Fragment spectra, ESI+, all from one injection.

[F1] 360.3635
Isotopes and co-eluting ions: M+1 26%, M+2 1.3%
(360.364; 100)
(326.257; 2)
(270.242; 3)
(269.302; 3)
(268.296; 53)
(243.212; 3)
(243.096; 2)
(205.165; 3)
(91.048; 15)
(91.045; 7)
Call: [M]+ of C25H46N; a weak lead is Cetalkonium, CCCCCCCCCCCCCCCC[N+](C)(C)Cc1ccccc1 or something close to it. Likely class: Benzene and substituted derivatives. A better scan would help confirm this. (p = 0.58). Elutes at 11.5 min. CE 15.
Possible structures for C25H46N [M]+ (probability): Cetalkonium, CCCCCCCCCCCCCCCC[N+](C)(C)Cc1ccccc1 (0.58); not listed (0.42)
Peaks: 360.364: C25H46N+ (precursor); 268.296: C18H38N+

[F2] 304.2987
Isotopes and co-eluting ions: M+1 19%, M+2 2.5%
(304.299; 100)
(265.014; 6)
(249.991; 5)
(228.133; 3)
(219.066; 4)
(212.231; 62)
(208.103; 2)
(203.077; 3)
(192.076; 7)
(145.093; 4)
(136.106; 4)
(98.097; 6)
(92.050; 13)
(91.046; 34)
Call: Composition C21H38N+; not identified further. Elutes at 11.4 min. CE 15.

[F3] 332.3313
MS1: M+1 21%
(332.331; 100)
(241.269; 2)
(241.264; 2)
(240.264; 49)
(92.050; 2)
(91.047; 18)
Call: Composition C23H42N+; not identified further. A better scan would help confirm this. Elutes at 11.5 min. CE 15.

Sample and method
MS platform: Waters SYNAPT G2-S
